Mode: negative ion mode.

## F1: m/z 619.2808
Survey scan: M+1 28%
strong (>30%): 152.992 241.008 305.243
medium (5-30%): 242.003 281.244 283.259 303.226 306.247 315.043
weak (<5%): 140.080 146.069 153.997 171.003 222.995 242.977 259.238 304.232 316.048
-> Composition C29H48O12P-; not identified further. A better scan would help confirm this. Eluted at 9.3 min. Energy setting: 47.

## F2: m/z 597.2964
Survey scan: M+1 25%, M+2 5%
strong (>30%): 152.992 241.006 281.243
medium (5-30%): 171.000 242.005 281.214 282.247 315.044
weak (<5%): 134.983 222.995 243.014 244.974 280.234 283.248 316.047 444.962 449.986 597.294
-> Best ion formula, uncertain: C27H50O12P-. A better scan would help confirm this. Some main peaks are unassigned, so the spectrum may be mixed. Eluted at 9.3 min. Energy setting: 45.

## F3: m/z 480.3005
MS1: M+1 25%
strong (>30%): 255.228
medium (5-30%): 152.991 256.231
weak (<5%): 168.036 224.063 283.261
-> Best ion formula, uncertain: C23H45NO7P-. The selected precursor is its M+2 isotope peak. Eluted at 9.3 min. Energy setting: 36.

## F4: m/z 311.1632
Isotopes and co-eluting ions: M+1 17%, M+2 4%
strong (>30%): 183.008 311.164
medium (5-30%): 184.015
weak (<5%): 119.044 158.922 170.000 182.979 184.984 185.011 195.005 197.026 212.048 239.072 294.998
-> Best ion formula, uncertain: C20H23O3-. A better scan would help confirm this. Eluted at 9.3 min. Energy setting: 22.

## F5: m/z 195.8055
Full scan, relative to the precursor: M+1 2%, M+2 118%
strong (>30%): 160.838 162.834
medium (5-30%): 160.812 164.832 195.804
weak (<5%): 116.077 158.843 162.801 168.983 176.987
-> Reads as inorganic or metal-containing ion. Eluted at 9.4 min. Energy setting: 13.2.

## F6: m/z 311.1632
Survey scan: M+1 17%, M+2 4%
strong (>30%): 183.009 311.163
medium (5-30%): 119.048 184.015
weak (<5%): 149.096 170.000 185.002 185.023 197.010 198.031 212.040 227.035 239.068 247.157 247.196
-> Best ion formula, uncertain: C20H23O3-. A better scan would help confirm this. Eluted at 9.5 min. Energy setting: 22.

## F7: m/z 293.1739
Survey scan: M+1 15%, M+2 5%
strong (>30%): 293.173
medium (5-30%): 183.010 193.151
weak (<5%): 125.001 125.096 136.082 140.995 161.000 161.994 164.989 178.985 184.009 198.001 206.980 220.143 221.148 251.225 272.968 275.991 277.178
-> Best ion formula, uncertain: C17H25O4-. Eluted at 9.5 min. Energy setting: 21.

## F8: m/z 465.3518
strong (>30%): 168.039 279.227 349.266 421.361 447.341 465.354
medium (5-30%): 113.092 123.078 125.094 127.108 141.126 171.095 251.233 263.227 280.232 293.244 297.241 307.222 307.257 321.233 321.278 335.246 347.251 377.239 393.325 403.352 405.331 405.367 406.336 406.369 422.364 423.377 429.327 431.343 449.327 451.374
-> Ranked ion formulas (unconfirmed): C23H49N2O7- (score 0.38, explains 56%). Neutral losses: H2O to 447.341, CO2 to 421.361, C2H4O2 to 405.331. Eluted at 9.5 min. Energy setting: 35.

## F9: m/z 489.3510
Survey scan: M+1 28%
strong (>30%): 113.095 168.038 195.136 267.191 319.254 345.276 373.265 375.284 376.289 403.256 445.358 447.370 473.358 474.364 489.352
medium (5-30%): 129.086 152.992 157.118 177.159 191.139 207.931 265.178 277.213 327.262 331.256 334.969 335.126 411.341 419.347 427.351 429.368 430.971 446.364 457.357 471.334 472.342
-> Best ion formula, uncertain: C28H50NaO5-. Another ion of the same compound would help confirm this. Some main peaks are unassigned, so the spectrum may be mixed. Eluted at 9.6 min. Energy setting: 37.

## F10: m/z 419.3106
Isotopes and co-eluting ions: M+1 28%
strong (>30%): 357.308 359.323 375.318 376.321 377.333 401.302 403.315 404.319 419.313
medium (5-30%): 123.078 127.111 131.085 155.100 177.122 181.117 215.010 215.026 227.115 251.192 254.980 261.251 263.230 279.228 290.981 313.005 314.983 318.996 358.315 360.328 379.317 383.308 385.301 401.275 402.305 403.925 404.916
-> Unknown. Eluted at 9.6 min. Energy setting: 31.

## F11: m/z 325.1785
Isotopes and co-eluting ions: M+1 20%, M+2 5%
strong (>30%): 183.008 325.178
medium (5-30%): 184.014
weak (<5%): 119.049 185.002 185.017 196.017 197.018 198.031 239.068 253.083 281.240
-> Reads as iron adduct ion (FeC12H33N2O4-). Eluted at 9.7 min. Energy setting: 24.

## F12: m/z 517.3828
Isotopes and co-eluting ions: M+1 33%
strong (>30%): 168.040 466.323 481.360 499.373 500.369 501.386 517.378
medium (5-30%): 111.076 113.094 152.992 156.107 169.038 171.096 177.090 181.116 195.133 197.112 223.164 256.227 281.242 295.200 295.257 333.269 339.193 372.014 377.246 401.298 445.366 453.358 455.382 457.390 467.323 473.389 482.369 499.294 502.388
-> Neutral losses: H2O to 499.373, 2 H2O to 481.360. Eluted at 9.7 min. Energy setting: 39.

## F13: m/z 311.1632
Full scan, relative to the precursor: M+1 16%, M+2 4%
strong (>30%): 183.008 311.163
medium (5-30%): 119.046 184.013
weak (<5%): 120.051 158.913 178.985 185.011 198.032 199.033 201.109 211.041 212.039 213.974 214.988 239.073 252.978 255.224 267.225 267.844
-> Best ion formula, uncertain: C20H23O3-. A better scan would help confirm this. Eluted at 9.7 min. Energy setting: 22.

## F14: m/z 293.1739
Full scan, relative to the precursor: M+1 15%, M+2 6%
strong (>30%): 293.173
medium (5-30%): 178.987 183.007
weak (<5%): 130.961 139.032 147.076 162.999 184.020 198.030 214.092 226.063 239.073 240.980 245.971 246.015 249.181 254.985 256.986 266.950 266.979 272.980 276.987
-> Best ion formula, uncertain: C17H25O4-. Eluted at 9.7 min. Energy setting: 21.

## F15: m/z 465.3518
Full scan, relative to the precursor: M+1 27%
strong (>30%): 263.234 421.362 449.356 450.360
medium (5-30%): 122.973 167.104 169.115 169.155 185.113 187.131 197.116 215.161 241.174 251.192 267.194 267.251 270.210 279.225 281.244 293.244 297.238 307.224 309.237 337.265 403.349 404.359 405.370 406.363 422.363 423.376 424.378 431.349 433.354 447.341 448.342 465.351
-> Neutral losses: H2O to 447.341, CO2 to 421.362. Eluted at 9.8 min. Energy setting: 35.

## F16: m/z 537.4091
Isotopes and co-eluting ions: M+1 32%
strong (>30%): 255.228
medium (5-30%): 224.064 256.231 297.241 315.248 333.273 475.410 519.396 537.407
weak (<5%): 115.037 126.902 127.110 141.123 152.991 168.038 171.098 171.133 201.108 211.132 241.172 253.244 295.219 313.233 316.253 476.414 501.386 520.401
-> Neutral losses: H2O to 519.396. Eluted at 9.8 min. Energy setting: 41.

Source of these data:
Source: Homo sapiens
Instrument: Agilent 6550 QTOF
Method: RPLC negative mode
Material: follicular fluid
Sample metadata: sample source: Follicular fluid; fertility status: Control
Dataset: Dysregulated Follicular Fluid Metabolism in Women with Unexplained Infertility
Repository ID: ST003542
